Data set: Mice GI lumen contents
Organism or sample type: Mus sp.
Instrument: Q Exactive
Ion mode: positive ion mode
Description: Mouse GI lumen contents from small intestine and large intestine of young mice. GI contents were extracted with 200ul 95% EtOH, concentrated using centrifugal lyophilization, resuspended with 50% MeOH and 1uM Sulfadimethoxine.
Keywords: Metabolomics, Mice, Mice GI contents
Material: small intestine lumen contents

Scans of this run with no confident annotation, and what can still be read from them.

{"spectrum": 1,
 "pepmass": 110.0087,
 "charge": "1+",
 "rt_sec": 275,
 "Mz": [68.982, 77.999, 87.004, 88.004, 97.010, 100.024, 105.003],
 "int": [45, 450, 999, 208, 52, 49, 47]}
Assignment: Likely magnesium adduct ion: MgC3H4NO2+.

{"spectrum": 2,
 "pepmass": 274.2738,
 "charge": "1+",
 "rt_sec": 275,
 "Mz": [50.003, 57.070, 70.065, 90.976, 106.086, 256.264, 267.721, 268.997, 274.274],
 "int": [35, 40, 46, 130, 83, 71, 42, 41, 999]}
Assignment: The ion is C16H36NO2+.

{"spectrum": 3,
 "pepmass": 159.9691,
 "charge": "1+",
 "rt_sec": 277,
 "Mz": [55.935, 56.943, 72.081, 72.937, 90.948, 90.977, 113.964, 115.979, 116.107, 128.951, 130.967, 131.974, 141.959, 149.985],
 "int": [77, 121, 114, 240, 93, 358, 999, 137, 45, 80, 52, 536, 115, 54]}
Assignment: Reads as inorganic or metal-containing ion.

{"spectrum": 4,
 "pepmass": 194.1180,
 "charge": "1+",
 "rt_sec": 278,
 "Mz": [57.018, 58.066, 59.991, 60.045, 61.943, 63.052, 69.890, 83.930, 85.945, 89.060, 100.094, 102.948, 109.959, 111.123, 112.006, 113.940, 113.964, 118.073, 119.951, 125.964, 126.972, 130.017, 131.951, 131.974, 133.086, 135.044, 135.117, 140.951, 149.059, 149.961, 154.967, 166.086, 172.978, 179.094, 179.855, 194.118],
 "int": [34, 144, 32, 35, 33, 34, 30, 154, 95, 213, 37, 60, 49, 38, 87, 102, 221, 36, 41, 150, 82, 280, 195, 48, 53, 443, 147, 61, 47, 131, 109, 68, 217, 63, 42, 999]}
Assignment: Ion formula probably C11H16NO2+. A better scan would help confirm this.

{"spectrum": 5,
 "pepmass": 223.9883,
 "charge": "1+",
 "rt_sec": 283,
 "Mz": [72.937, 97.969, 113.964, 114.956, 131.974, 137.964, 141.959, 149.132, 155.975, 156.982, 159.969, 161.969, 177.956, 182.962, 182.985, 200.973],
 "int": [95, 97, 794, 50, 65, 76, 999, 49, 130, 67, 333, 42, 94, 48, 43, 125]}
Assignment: Reads as inorganic or metal-containing ion.

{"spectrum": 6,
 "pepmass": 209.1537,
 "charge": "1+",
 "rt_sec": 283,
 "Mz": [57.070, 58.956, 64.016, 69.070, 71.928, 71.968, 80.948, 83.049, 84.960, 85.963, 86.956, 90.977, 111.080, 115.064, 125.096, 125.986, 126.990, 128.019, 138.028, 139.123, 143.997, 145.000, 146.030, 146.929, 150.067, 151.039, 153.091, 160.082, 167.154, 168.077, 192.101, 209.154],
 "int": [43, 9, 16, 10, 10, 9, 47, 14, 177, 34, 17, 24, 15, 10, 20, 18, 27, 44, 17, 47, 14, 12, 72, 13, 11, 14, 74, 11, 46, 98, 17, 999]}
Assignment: Ion formula probably C13H21O2+. The call may need more than this one scan.

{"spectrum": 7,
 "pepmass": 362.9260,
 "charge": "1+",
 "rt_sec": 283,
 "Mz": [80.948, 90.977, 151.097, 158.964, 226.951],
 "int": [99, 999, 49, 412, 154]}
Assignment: Likely salt cluster ion: C5H5O10Na6+.

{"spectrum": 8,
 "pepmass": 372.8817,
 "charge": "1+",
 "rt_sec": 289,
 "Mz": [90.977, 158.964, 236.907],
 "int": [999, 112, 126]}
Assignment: Reads as inorganic or metal-containing ion.

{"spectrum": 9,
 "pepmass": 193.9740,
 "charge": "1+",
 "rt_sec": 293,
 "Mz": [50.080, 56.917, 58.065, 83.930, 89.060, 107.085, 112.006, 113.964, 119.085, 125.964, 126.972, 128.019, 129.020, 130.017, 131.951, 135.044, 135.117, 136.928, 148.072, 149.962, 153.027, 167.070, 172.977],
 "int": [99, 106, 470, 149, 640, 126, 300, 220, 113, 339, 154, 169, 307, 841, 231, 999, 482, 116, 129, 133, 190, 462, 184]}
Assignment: No confident match or formula.

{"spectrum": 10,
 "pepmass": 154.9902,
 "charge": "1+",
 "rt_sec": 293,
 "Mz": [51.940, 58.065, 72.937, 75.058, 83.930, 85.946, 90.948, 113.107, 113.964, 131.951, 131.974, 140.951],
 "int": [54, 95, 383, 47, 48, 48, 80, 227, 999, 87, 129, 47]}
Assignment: Reads as inorganic or metal-containing ion.

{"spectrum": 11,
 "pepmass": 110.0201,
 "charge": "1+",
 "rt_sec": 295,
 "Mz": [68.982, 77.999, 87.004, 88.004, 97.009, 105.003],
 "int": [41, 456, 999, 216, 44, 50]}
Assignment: Likely magnesium adduct ion: MgC2H4N3O+.

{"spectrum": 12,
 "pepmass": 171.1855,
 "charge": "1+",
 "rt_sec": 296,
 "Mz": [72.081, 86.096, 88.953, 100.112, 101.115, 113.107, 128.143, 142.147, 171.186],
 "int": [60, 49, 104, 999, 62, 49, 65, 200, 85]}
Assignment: Likely formula C10H22N2 ([M+H]+, ion C10H23N2+).
Ranked candidates for C10H22N2 [M+H]+: N,N,N',N'-tetraethylethene-1,2-diamine, CCN(C=CN(CC)CC)CC: 17%; other: 83%
Peaks: m/z 72.081 C4H10N+; m/z 86.096 C5H12N+; m/z 100.112 C6H14N+; m/z 113.107 C6H13N2+; m/z 128.143 C8H18N+; m/z 171.186 C10H23N2+ precursor

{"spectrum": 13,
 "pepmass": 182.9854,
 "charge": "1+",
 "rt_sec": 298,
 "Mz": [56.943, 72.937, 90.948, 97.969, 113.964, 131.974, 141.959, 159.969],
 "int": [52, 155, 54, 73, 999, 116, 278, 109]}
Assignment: Reads as inorganic or metal-containing ion.

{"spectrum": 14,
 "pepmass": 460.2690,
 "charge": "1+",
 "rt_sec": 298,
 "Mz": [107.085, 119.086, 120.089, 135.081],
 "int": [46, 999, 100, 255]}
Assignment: Low-mass fragments fit 135.081 C9H11O+, 119.086 C9H11+. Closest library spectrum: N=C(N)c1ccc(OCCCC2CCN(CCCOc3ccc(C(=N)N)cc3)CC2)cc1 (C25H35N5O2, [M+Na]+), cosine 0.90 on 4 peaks; too weak to name it.

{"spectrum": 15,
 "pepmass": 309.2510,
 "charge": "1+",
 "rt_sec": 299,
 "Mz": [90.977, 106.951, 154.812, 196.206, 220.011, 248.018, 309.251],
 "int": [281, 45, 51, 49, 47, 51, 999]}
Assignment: Ion formula probably C16H34N2NaO2+. Another ion of the same compound would help confirm this.
